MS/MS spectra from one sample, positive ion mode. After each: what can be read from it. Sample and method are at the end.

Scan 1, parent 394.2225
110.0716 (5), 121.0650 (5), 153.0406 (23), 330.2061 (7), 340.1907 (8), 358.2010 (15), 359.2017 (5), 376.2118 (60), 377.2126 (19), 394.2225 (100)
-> Mass differences fit H2O to 376.2118, 2 H2O to 358.2010, 3 H2O to 340.1907, CH2O2 + H2O to 330.2061. By mass alone: 121.0650 C8H9O+, 110.0716 C5H8N3+. No confident formula. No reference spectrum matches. RT 2.5 min.

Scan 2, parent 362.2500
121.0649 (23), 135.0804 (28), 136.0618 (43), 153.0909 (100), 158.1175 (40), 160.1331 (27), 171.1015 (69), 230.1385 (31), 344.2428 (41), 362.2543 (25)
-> By mass alone: 136.0618 C5H6N5+, 135.0804 C9H11O+, 121.0649 C8H9O+. Possible markers: 136.0618 (protonated adenine). Formula candidates: C14H32N7O4+ 0.16. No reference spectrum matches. RT 2.5 min.

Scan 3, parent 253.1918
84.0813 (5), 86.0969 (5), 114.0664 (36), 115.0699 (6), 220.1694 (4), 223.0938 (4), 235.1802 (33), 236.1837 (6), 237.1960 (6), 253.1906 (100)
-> By mass alone: 86.0969 C5H12N+, 84.0813 C5H10N+. No confident formula. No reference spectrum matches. RT 2.5 min.

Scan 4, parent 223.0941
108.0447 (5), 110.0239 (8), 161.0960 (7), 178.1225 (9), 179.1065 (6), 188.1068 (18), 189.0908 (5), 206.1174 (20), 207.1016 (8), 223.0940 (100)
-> No confident formula. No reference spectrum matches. RT 2.6 min.

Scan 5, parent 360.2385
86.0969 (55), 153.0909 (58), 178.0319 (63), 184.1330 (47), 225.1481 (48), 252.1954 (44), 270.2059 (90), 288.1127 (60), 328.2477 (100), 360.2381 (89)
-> Best ion formula, uncertain: C18H34NO6+. This scan alone may not settle the call. RT 2.6 min.
Peak formulas, by exact mass: m/z 360.2381 precursor | m/z 270.2059 C15H28NO3+ (loss of C3H6O3) | m/z 252.1954 C15H26NO2+ | m/z 225.1481 C13H21O3+ | m/z 184.1330 C10H18NO2+ | m/z 153.0909 C9H13O2+ | m/z 86.0969 C5H12N+

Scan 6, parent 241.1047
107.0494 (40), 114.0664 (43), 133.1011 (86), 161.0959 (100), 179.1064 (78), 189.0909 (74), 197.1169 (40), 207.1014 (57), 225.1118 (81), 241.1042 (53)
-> Best ion formula, uncertain: C10H18NaO5+. Another ion of the same compound would help confirm this. RT 2.6 min.

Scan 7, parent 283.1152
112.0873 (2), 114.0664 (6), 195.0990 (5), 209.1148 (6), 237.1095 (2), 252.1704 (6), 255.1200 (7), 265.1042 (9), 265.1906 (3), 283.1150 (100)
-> Mass differences fit H2O to 265.1042, CO to 255.1200, CH2O2 to 237.1095, C2H2O3 to 209.1148. Formula candidates: C10H15N6O4+ 0.83. If right, neutral C10H14N6O4, [M+H]+. Assuming C10H15N6O4+: fragment formulas: 265.1042 C10H13N6O3+, 255.1200 C9H15N6O3+, 237.1095 C9H13N6O2+, 209.1148 C8H13N6O+, 195.0990 C7H11N6O+, 114.0664 C4H8N3O+, 112.0873 C5H10N3+. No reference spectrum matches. RT 2.6 min.

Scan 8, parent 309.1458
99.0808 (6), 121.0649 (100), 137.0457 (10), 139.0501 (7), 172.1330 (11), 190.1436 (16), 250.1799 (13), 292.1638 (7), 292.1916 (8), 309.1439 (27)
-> By mass alone: 139.0501 C6H7N2O2+, 137.0457 C5H5N4O+, 121.0649 C8H9O+, 99.0808 C6H11O+. Formula candidates: C15H21N2O5+ 0.49. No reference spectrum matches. RT 2.6 min.

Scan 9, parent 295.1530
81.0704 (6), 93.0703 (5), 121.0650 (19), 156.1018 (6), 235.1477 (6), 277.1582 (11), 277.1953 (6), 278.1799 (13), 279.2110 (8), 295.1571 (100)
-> By mass alone: 121.0650 C8H9O+, 93.0703 C7H9+, 81.0704 C6H9+. No confident formula. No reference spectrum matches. RT 2.6 min.

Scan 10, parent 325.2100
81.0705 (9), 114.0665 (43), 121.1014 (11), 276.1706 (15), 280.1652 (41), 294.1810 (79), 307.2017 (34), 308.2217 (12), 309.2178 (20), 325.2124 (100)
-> By mass alone: 114.0665 C4H8N3O+, 81.0705 C6H9+. No confident formula. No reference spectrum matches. RT 2.6 min.

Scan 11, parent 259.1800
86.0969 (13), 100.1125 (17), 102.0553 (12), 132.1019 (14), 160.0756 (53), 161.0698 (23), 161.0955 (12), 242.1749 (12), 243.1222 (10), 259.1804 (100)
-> By mass alone: 100.1125 C6H14N+, 86.0969 C5H12N+. Possible markers: 86.0969 (leucine or isoleucine immonium). No confident formula. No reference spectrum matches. RT 2.6 min.

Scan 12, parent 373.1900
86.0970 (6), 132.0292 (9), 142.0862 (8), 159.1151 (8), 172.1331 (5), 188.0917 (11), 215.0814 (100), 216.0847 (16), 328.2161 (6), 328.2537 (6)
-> By mass alone: 142.0862 C7H12NO2+, 86.0970 C5H12N+. Formula candidates: C16H29N4O4S+ 0.20. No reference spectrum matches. RT 2.6 min.

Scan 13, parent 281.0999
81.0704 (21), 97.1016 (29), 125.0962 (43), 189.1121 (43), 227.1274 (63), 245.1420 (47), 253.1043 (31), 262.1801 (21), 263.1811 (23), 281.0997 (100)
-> Best ion formula, uncertain: C12H18NaO6+. Another ion of the same compound would help confirm this. RT 2.7 min.
Peak formulas, by exact mass: m/z 281.0997 precursor | m/z 253.1043 C11H18NaO5+ (loss of CO) | m/z 189.1121 C9H17O4+ (loss of C3HNaO2) | m/z 97.1016 C7H13+ | m/z 81.0704 C6H9+

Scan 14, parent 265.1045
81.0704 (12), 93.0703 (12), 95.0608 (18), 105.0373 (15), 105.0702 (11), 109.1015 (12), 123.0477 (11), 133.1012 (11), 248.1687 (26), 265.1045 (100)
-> By mass alone: 109.1015 C8H13+, 105.0702 C8H9+, 95.0608 C5H7N2+, 93.0703 C7H9+, 81.0704 C6H9+. No confident formula. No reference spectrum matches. RT 2.7 min.

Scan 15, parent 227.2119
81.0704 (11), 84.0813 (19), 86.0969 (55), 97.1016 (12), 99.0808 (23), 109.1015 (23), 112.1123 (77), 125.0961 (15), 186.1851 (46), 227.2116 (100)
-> Best ion formula, uncertain: C13H27N2O+. RT 2.7 min.
Peak formulas, by exact mass: m/z 227.2116 precursor | m/z 186.1851 C11H24NO+ (loss of C2H3N) | m/z 112.1123 C7H14N+ | m/z 109.1015 C8H13+ | m/z 99.0808 C6H11O+ | m/z 97.1016 C7H13+ | m/z 86.0969 C5H12N+ | m/z 84.0813 C5H10N+ | m/z 81.0704 C6H9+

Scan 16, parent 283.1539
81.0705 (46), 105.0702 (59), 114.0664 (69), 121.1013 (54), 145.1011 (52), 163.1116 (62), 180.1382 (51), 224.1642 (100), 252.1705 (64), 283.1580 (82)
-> By mass alone: 145.1011 C11H13+, 114.0664 C4H8N3O+, 105.0702 C8H9+, 81.0705 C6H9+. No confident formula. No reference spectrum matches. RT 2.7 min.

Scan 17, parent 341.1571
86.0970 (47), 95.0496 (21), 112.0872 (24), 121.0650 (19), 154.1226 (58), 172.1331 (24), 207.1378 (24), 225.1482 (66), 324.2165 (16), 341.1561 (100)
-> By mass alone: 121.0650 C8H9O+, 112.0872 C5H10N3+, 95.0496 C6H7O+, 86.0970 C5H12N+. Possible markers: 86.0970 (leucine or isoleucine immonium). Formula candidates: C13H21N6O5+ 0.11. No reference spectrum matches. RT 2.7 min.

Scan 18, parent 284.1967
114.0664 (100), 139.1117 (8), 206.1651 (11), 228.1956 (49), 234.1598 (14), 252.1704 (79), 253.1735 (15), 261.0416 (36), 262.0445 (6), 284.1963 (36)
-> Best ion formula, uncertain: C14H26N3O3+. RT 2.7 min.
Peak formulas, by exact mass: m/z 284.1963 precursor | m/z 252.1704 C13H22N3O2+ (loss of CH4O) | m/z 234.1598 C13H20N3O+ (loss of CH6O2) | m/z 228.1956 C13H26NO2+ (loss of CN2O) | m/z 206.1651 C12H20N3+ (loss of C2H6O3) | m/z 139.1117 C9H15O+ | m/z 114.0664 C4H8N3O+

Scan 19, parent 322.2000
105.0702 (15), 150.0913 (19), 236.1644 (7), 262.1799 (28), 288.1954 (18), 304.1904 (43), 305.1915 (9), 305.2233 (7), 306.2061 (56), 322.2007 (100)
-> Best ion formula, uncertain: C18H28NO4+. RT 2.7 min.
Peak formulas, by exact mass: m/z 322.2007 precursor | m/z 304.1904 C18H26NO3+ (loss of H2O) | m/z 262.1799 C16H24NO2+ (loss of C2H4O2) | m/z 236.1644 C14H22NO2+ (loss of C4H6O2) | m/z 150.0913 C9H12NO+ | m/z 105.0702 C8H9+

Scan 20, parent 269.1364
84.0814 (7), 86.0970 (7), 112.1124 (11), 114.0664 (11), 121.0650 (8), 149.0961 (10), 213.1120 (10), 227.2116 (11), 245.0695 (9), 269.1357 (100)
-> By mass alone: 149.0961 C10H13O+, 114.0664 C4H8N3O+, 112.1124 C7H14N+, 86.0970 C5H12N+, 84.0814 C5H10N+. Possible markers: 86.0970 (leucine or isoleucine immonium), 84.0814 (lysine or pipecolate immonium). No confident formula. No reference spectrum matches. RT 2.7 min.

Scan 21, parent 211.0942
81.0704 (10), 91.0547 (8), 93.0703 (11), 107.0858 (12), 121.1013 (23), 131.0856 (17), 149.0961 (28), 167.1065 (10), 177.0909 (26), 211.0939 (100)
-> C9H16NaO4+; most likely C9H16O4 as [M+Na]+. No structure assigned. This scan alone may not settle the call. RT 2.7 min.
Peak formulas, by exact mass: m/z 211.0939 precursor | m/z 107.0858 C8H11+ | m/z 93.0703 C7H9+ | m/z 91.0547 C7H7+ | m/z 81.0704 C6H9+

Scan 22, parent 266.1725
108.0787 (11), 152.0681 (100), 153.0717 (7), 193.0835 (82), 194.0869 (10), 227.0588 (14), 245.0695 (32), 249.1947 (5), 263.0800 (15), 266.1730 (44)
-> C13H25NNaO3+; most likely C13H25NO3 as [M+Na]+. No structure assigned. Another ion of the same compound would help confirm this. RT 2.7 min.
Peak formulas, by exact mass: m/z 266.1730 precursor | m/z 193.0835 C9H14NaO3+ (loss of C4H11N) | m/z 152.0681 C6H11NNaO2+ | m/z 108.0787 C5H11NNa+

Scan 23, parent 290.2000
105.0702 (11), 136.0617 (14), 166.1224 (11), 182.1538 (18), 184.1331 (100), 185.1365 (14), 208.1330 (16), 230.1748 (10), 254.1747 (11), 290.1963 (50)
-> No confident formula. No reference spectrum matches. RT 2.7 min.

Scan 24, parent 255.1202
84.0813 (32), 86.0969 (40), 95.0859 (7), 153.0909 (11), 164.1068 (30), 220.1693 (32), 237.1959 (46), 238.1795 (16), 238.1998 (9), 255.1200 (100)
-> By mass alone: 95.0859 C7H11+, 86.0969 C5H12N+, 84.0813 C5H10N+. Possible markers: 86.0969 (leucine or isoleucine immonium), 84.0813 (lysine or pipecolate immonium). No confident formula. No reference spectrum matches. RT 2.8 min.

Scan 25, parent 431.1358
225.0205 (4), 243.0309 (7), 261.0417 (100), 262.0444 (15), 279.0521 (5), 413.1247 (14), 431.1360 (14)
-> Mass differences fit H2O to 413.1247. Formula candidates: C18H24N4NaO5S+ 0.11. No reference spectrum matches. RT 2.8 min.

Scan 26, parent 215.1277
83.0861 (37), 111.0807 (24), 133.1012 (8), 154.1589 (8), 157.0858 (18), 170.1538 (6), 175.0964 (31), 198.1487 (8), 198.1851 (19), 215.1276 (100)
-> Mass differences fit C5H8O4 to 83.0861. By mass alone: 111.0807 C7H11O+, 83.0861 C6H11+. No confident formula. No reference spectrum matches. RT 2.8 min.

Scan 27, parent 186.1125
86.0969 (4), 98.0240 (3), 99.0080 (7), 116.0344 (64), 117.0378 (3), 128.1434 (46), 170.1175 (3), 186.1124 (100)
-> C9H16NO3+; most likely C9H15NO3 as [M+H]+. No structure assigned. RT 2.8 min.
Structure candidates for C9H15NO3 [M+H]+, most likely first: 4-(2-methylbutylamino)-4-oxobut-2-enoic acid, CCC(C)CNC(=O)C=CC(=O)O: 18% | other: 82%
Peak formulas, by exact mass: m/z 186.1124 precursor | m/z 116.0344 C4H6NO3+ (loss of C5H10) | m/z 99.0080 C4H3O3+ (loss of C5H13N) | m/z 98.0240 C4H4NO2+ (loss of C5H12O) | m/z 86.0969 C5H12N+

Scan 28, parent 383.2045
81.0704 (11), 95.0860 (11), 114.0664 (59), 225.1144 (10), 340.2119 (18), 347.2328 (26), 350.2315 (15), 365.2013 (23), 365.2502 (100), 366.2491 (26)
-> By mass alone: 114.0664 C4H8N3O+, 95.0860 C7H11+, 81.0704 C6H9+. No confident formula. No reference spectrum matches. RT 2.8 min.

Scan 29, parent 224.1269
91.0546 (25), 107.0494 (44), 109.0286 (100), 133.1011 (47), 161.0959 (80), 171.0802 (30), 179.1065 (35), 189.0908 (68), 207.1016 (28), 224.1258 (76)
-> Mass differences fit NH3 to 207.1016, H2O + NH3 to 189.0908, CH3NO to 179.1065. By mass alone: 109.0286 C6H5O2+, 107.0494 C7H7O+, 91.0546 C7H7+. Possible markers: 91.0546 (benzyl or tropylium). No confident formula. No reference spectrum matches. RT 2.8 min.

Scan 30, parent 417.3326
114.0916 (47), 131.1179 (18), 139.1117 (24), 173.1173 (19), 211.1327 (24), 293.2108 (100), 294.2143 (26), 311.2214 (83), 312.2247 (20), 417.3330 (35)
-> By mass alone: 173.1173 C9H17O3+, 131.1179 C6H15N2O+, 114.0916 C6H12NO+. Formula candidates: C22H45N2O5+ 0.49. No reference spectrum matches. RT 2.8 min.

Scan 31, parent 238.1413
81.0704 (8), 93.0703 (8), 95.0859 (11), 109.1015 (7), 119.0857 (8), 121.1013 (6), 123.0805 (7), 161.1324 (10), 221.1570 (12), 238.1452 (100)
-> By mass alone: 109.1015 C8H13+, 95.0859 C7H11+, 81.0704 C6H9+. No confident formula. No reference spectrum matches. RT 2.8 min.

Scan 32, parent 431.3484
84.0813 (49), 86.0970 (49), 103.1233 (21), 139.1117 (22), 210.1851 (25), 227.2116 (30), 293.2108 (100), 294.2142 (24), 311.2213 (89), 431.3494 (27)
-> Formula candidates: C23H47N2O5+ 0.57. If right, neutral C23H46N2O5, [M+H]+. Assuming C23H47N2O5+: peaks explained: 227.2116 C13H27N2O+, 210.1851 C13H24NO+, 139.1117 C9H15O+, 103.1233 C5H15N2+, 86.0970 C5H12N+, 84.0813 C5H10N+. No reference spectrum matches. RT 2.8 min.

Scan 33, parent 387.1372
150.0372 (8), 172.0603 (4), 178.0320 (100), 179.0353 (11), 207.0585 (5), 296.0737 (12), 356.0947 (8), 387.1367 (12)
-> Likely CNCCN1C(=O)C(OC(C)=O)C(c2ccc(O)cc2)Sc2ccccc21 (C20H22N2O4S, [M+H]+). Class: Benzothiazepines. RT 2.8 min.
Structure candidates for C20H22N2O4S [M+H]+, most likely first: CNCCN1C(=O)C(OC(C)=O)C(c2ccc(O)cc2)Sc2ccccc21: 75% | other: 25%
Peak formulas, by exact mass: m/z 387.1367 precursor | m/z 356.0947 C19H18NO4S+ (loss of CH5N) | m/z 296.0737 C17H14NO2S+ (loss of C3H9NO2) | m/z 207.0585 C10H11N2OS+ | m/z 178.0320 C9H8NOS+ | m/z 172.0603 C7H10NO4+ | m/z 150.0372 C8H8NS+

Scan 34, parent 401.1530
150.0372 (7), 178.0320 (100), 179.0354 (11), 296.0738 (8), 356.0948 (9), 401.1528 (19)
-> Tentatively CC(=O)OC1C(=O)N(CCN(C)C)c2ccccc2SC1c1ccc(O)cc1 (C21H24N2O4S, [M+H]+). RT 2.9 min.
Structure candidates for C21H24N2O4S [M+H]+, most likely first: CC(=O)OC1C(=O)N(CCN(C)C)c2ccccc2SC1c1ccc(O)cc1: 56% | N-Desmethyl Diltiazem, CNCCN1C(=O)C(OC(C)=O)C(c2ccc(OC)cc2)Sc2ccccc21: 13% | other: 31%
Peak formulas, by exact mass: m/z 401.1528 precursor | m/z 356.0948 C19H18NO4S+ (loss of C2H7N) | m/z 296.0738 C17H14NO2S+ | m/z 178.0320 C9H8NOS+ | m/z 150.0372 C8H8NS+

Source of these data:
Source given for the study: Homo sapiens
Mass spectrometer: Q Exactive
Study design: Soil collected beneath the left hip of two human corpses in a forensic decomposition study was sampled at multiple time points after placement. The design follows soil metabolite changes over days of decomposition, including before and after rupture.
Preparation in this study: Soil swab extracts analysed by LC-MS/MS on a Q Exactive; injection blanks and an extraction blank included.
Run details: setting: pine forest; time: 18 days since placement; treatment: corpse decomposition; health: post rupture; material: soil beneath corpse left hip
Data set: Soil from Forensics Body Decomposition Project
